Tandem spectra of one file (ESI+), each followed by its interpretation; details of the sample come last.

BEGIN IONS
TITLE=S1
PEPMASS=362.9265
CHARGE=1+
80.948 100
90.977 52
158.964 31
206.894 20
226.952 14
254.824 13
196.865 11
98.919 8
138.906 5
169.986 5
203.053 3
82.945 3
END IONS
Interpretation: Probably not a sample metabolite as such: salt cluster ion, C5H5O10Na6+. A better scan would help confirm this. Observed at 15 s.

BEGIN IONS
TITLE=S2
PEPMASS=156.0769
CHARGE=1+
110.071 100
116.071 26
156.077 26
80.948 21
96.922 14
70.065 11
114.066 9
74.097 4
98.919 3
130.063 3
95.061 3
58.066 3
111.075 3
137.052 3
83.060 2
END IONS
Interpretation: Tentatively histidine, NC(Cc1c[nH]cn1)C(=O)O (C6H9N3O2, [M+H]+). Class: Carboxylic acids and derivatives. Observed at 15 s.
Ranked candidates for C6H9N3O2 [M+H]+: histidine, NC(Cc1c[nH]cn1)C(=O)O, p=0.64; other, p=0.36
Peak formulas, by exact mass: m/z 156.077 C6H10N3O2+ (precursor); m/z 116.071 C5H10NO2+ (CN2 lost); m/z 114.066 C4H8N3O+ (C2H2O lost); m/z 110.071 C5H8N3+ (CH2O2 lost); m/z 70.065 C4H8N+ (C2H2N2O2 lost)

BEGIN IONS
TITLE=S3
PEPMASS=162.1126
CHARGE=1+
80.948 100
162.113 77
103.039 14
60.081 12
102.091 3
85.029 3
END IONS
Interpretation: Ion formula C7H16NO3+; adduct and structure open. Observed at 17 s.

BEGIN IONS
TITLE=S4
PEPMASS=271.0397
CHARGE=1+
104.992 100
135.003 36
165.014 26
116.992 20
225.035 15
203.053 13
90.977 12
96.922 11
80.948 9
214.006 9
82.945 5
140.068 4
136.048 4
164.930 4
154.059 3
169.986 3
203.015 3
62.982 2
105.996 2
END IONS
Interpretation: Precursor loses CH2O2 to 225.035, C6H12O6 to 90.977. No confident formula. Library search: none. Observed at 18 s.

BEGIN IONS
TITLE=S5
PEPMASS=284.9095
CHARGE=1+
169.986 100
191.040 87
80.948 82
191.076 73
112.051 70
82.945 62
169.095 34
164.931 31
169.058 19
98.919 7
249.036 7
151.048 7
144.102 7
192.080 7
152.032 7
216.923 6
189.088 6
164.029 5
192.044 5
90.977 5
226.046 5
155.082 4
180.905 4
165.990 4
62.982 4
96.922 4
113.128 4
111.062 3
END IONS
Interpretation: Likely inorganic or metal-containing ion. A better scan would help confirm this. Observed at 18 s.

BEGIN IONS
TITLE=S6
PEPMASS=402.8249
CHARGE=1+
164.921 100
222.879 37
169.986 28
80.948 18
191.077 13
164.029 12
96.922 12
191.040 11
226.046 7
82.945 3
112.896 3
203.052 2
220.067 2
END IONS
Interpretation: Likely inorganic or metal-containing ion. Observed at 18 s.

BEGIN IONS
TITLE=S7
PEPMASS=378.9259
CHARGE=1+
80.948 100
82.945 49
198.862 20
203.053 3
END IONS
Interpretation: Likely inorganic or metal-containing ion. Observed at 19 s.

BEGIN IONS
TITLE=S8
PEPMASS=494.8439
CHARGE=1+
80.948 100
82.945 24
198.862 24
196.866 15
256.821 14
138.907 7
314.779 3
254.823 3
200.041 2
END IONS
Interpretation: Likely inorganic or metal-containing ion. Observed at 19 s.

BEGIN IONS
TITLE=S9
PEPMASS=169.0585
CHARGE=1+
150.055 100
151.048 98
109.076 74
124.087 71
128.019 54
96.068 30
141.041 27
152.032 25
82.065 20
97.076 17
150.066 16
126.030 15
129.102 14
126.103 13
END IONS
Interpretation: [M+Na]+ of C5H10N2O3, probably Glutamine, NC(=O)CCC(N)C(=O)O. Observed at 20 s.

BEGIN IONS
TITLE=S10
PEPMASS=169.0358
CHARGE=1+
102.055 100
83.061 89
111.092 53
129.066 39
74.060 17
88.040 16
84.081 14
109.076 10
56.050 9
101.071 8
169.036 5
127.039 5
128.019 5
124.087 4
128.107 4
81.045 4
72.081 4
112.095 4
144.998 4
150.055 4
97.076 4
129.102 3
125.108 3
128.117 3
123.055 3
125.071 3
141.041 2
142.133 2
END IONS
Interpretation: Ion formula probably C5H5N4O3+. A better scan would help confirm this. Much of the strong signal is not assigned to this ion. Observed at 23 s.

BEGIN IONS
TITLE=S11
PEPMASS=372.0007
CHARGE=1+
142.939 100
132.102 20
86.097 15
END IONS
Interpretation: By mass alone: 132.102 C6H14NO2+, 86.097 C5H12N+. No confident formula. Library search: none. Observed at 24 s.

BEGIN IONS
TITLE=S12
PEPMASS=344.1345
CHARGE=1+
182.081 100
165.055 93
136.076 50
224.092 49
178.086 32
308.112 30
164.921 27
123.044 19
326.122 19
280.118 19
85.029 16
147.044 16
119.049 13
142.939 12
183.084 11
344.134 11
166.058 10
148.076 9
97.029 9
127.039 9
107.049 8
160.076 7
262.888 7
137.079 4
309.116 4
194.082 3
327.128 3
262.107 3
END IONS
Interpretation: Tentatively O=C(O)C(Cc1ccc(O)cc1)NC1OC(CO)C(O)C(O)C1O or a related isomer (C15H21NO8, [M+H]+). Class: Carboxylic acids and derivatives. Observed at 25 s.
Ranked candidates for C15H21NO8 [M+H]+: O=C(O)C(Cc1ccc(O)cc1)NC1OC(CO)C(O)C(O)C1O, p=0.38; O=C(O)C(Cc1ccc(O)cc1)NC1(CO)OC(CO)C(O)C1O, p=0.05; N-Fructosyl tyrosine, O=C(O)C(Cc1ccc(O)cc1)NCC1(O)OC(CO)C(O)C1O, p=0.04; NC(Cc1ccc(O)cc1)C(=O)OCC1OC(O)C(O)C(O)C1O, p=0.04; other, p=0.49
Peak formulas, by exact mass: m/z 344.134 C15H22NO8+ (precursor); m/z 308.112 C15H18NO6+ (2 H2O lost); m/z 280.118 C14H18NO5+ (CH2O2 + H2O lost); m/z 224.092 C11H14NO4+ (C4H8O4 lost); m/z 182.081 C9H12NO3+ (C6H10O5 lost); m/z 178.086 C10H12NO2+ (C5H10O6 lost); m/z 165.055 C9H9O3+ (C6H13NO5 lost); m/z 160.076 C10H10NO+ (C5H12O7 lost); m/z 148.076 C9H10NO+ (C6H12O7 lost); m/z 147.044 C9H7O2+ (C6H15NO6 lost); m/z 136.076 C8H10NO+; m/z 127.039 C6H7O3+; m/z 123.044 C7H7O2+; m/z 119.049 C8H7O+; m/z 107.049 C7H7O+; m/z 97.029 C5H5O2+; m/z 85.029 C4H5O2+

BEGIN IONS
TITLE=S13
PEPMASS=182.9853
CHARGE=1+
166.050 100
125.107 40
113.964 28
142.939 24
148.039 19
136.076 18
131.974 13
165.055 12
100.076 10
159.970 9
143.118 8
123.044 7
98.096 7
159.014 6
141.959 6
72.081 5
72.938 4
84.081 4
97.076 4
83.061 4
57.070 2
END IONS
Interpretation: No confident formula. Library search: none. Observed at 26 s.

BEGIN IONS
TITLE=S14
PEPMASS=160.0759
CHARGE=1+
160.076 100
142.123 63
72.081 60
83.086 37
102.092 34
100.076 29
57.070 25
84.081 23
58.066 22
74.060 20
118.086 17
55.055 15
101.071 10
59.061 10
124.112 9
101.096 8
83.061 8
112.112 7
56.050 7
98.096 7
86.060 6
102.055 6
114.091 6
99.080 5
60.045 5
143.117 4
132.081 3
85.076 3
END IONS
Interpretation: Ion formula probably C10H10NO+. Observed at 27 s.

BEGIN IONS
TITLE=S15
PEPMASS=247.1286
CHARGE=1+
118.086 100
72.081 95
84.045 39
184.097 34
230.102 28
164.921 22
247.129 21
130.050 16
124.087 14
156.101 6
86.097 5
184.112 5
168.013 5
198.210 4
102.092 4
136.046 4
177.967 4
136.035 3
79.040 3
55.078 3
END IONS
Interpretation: Tentatively gamma-glutamylvaline, CC(C)C(NC(=O)CCC(N)C(=O)O)C(=O)O (C10H18N2O5, [M+H]+). Observed at 27 s.
Ranked candidates for C10H18N2O5 [M+H]+: gamma-glutamylvaline, CC(C)C(NC(=O)CCC(N)C(=O)O)C(=O)O, p=0.69; 2-amino-5-[[(1S)-1-carboxybutyl]amino]-5-oxopentanoic acid, CCCC(NC(=O)CCC(N)C(=O)O)C(=O)O, p=0.04; other, p=0.27
Peak formulas, by exact mass: m/z 247.129 C10H19N2O5+ (precursor); m/z 230.102 C10H16NO5+ (NH3 lost); m/z 184.097 C9H14NO3+ (CH5NO2 lost); m/z 130.050 C5H8NO3+ (C5H11NO2 lost); m/z 118.086 C5H12NO2+ (C5H7NO3 lost); m/z 102.092 C5H12NO+ (C5H7NO4 lost); m/z 86.097 C5H12N+ (C5H7NO5 lost); m/z 84.045 C4H6NO+ (C6H13NO4 lost); m/z 72.081 C4H10N+ (C6H9NO5 lost)

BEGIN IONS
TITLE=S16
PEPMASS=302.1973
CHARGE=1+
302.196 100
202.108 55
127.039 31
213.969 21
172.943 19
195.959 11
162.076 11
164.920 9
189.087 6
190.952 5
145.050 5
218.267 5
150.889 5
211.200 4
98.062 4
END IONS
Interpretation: Ion formula probably C15H28NO5+. A better scan would help confirm this. Observed at 29 s.
Ranked candidates for C15H27NO5 [M+H]+: CC1(C)CC(O)CC(C)(C)N1CCOC(=O)CCC(=O)O, p=0.39; other, p=0.61
Peak formulas, by exact mass: m/z 302.196 C15H28NO5+ (precursor); m/z 202.108 C9H16NO4+ (C6H12O lost); m/z 162.076 C6H12NO4+ (C9H16O lost); m/z 145.050 C6H9O4+ (C9H19NO lost); m/z 127.039 C6H7O3+ (C9H21NO2 lost)

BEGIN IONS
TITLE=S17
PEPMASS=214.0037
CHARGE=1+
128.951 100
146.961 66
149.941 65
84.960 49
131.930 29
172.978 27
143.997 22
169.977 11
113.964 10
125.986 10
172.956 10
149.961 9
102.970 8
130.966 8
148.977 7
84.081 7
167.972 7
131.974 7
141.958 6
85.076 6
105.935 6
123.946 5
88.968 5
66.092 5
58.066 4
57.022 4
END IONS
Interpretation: Likely inorganic or metal-containing ion. Observed at 29 s.

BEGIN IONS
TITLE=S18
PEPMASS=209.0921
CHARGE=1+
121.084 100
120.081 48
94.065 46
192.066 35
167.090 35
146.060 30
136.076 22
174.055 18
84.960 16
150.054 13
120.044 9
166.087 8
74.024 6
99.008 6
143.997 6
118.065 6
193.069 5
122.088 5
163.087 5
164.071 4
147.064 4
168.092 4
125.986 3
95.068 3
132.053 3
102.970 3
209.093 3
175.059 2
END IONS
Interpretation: C10H12N2O3, seen as [M+H]+; assigned to Kynurenine, Nc1ccccc1C(=O)CC(N)C(=O)O. Class: Organooxygen compounds. Observed at 29 s.
Ranked candidates for C10H12N2O3 [M+H]+: Kynurenine, Nc1ccccc1C(=O)CC(N)C(=O)O, p=0.95; other, p=0.05
Peak formulas, by exact mass: m/z 209.093 C10H13N2O3+ (precursor); m/z 192.066 C10H10NO3+ (NH3 lost); m/z 174.055 C10H8NO2+ (H2O + NH3 lost); m/z 166.087 C9H12NO2+ (HNCO lost); m/z 164.071 C9H10NO2+ (CH3NO lost); m/z 163.087 C9H11N2O+ (CH2O2 lost); m/z 150.054 C8H8NO2+ (C2H5NO lost); m/z 146.060 C9H8NO+ (CH5NO2 lost); m/z 136.076 C8H10NO+ (*CC(=O)c1ccccc1N); m/z 120.081 C8H10N+ (C2H3NO3 lost); m/z 120.044 C7H6NO+ (*C(=O)c1ccccc1N); m/z 118.065 C8H8N+ (C2H5NO3 lost); m/z 99.008 C4H3O3+ (C6H10N2 lost); m/z 94.065 C6H8N+ (*c1ccccc1N); m/z 74.024 C2H4NO2+ (C8H9NO lost)

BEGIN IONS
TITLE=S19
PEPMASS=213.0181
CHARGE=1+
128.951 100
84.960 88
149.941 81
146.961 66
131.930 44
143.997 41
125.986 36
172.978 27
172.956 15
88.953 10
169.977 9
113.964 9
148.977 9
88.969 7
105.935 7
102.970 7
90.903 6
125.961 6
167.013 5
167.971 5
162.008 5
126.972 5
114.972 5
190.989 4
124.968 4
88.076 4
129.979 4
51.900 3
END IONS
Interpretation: Likely inorganic or metal-containing ion. Observed at 32 s.

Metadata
Source: Rattus norvegicus
Acquired on: Q Exactive
Preparation in this study: Thermo Q Exactive, C18 reversed-phase UHPLC, positive polarity LC-MS/MS, 5 uL injection.
Study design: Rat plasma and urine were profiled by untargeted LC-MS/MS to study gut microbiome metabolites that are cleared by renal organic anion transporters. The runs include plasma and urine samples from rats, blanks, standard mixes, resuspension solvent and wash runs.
Method: C18 RP-UHPLC, Q Exactive, positive mode
Material: plasma
